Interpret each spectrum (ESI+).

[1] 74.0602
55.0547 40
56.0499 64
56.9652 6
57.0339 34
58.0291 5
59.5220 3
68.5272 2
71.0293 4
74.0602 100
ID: C3H8NO+; most likely C3H7NO as [M+H]+. No structure assigned. Confidence 0.97. Elutes at 61 s.
Ranked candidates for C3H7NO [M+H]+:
Aminoacetone, CC(=O)CN: 39%
Propanamide, CCC(N)=O: 4%
3-Aminopropanal, NCCC=O: 3%
none of these: 54%
Peak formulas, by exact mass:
74.0602 C3H8NO+ (precursor)
58.0291 C2H4NO+ (CH4 lost)
57.0339 C3H5O+ (NH3 lost)
56.0499 C3H6N+ (H2O lost)

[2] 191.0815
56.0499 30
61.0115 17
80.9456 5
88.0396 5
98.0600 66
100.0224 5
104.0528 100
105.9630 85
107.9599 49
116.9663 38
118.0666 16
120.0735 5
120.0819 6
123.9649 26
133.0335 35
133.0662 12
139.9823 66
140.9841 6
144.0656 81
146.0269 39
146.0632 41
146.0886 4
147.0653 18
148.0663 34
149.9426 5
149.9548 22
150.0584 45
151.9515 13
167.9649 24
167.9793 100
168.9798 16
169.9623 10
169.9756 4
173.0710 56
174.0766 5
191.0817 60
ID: Best ion formula, uncertain: C10H11N2O2+. Some main peaks are unassigned, so the spectrum may be mixed. Elutes at 61 s.

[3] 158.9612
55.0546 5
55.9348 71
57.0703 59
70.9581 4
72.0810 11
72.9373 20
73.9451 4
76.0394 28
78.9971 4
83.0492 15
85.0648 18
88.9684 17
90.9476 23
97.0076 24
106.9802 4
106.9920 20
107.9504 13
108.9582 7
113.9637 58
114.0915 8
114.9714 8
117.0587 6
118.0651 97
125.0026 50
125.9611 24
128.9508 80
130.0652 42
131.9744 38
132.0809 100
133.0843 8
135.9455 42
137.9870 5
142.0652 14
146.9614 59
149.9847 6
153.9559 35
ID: Reads as iron adduct ion (FeC3H5NO3+). Confidence 0.97. Elutes at 62 s.

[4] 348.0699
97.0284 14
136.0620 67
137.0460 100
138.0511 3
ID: Likely adenosine 5'-monophosphate, Nc1ncnc2c1ncn2C1OC(COP(=O)(O)O)C(O)C1O (C10H14N5O7P, [M+H]+). Class: Purine nucleotides. Confidence 0.78. Elutes at 62 s.
Ranked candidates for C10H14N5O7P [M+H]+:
adenosine 5'-monophosphate, Nc1ncnc2c1ncn2C1OC(COP(=O)(O)O)C(O)C1O: 78%
3'-AMP, Nc1ncnc2c1ncn2C1OC(CO)C(OP(=O)(O)O)C1O: 3%
none of these: 19%
Peak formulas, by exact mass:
137.0460 C5H5N4O+
136.0620 C5H6N5+ protonated adenine
97.0284 C5H5O2+

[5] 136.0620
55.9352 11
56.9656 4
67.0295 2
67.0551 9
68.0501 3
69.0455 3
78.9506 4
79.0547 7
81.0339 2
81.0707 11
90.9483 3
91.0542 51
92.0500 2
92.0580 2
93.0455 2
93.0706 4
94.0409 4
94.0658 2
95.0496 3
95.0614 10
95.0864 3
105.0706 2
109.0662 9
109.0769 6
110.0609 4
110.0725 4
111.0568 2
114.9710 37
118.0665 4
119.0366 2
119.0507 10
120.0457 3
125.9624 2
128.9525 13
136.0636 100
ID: Best ion formula, uncertain: C5H6N5+. This spectrum alone may not be enough to confirm it. Elutes at 64 s.

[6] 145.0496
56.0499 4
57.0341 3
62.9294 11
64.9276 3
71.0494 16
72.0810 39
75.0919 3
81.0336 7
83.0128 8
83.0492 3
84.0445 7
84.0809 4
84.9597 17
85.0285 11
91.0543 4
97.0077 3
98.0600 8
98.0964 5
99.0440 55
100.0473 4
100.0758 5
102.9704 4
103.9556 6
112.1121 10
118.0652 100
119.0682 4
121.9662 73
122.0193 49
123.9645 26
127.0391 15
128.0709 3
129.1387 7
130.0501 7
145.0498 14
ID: Ion formula C6H9O4+; adduct and structure open. Some main peaks are unassigned, so the spectrum may be mixed. Elutes at 64 s.

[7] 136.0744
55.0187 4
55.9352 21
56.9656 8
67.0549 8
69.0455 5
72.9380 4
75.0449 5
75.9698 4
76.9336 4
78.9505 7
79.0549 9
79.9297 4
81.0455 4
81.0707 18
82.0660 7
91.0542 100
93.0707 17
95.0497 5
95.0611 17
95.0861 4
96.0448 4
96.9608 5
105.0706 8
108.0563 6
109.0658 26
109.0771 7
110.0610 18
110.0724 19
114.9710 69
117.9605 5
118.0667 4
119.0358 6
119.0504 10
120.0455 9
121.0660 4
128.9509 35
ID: Best ion formula, uncertain: C8H10NO+. Confidence 0.76. Elutes at 65 s.
Peak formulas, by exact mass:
120.0455 C7H6NO+ (CH4 lost)
119.0504 C8H7O+ (NH3 lost)
110.0610 C6H8NO+ (C2H2 lost)
109.0658 C7H9O+ (HCN lost)
96.0448 C5H6NO+ (C3H4 lost)
95.0497 C6H7O+ (C2H3N lost)
93.0707 C7H9+ (HNCO lost)
91.0542 C7H7+ (CH3NO lost)
82.0660 C5H8N+ (C3H2O lost)
81.0707 C6H9+ (C2HNO lost)
79.0549 C6H7+ (C2H3NO lost)
67.0549 C5H7+ (C3H3NO lost)
55.0187 C3H3O+ (C5H7N lost)

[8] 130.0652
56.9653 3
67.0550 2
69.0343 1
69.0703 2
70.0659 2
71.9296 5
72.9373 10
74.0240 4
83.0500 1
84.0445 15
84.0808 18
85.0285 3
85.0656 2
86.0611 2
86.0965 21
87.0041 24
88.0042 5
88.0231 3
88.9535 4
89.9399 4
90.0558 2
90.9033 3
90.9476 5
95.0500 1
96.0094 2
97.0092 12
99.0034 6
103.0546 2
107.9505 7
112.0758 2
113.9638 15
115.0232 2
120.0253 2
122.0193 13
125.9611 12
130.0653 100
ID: Best ion formula, uncertain: C9H8N+. This spectrum alone may not be enough to confirm it. Some main peaks are unassigned, so the spectrum may be mixed. Elutes at 66 s.

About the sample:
Sample origin: Mus musculus
Acquired on: Q-Exactive
Preparation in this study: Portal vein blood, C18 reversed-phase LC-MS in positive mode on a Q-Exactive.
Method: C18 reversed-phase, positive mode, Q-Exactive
Treatment: air (control)
Material: portal vein blood
Latitude and longitude as deposited: 32.84 N, 117.26 W
Genotype: LDLR knockout
Medium: high-fat diet
Time: 8 weeks
Project: Mouse Blood Metabolites
Repository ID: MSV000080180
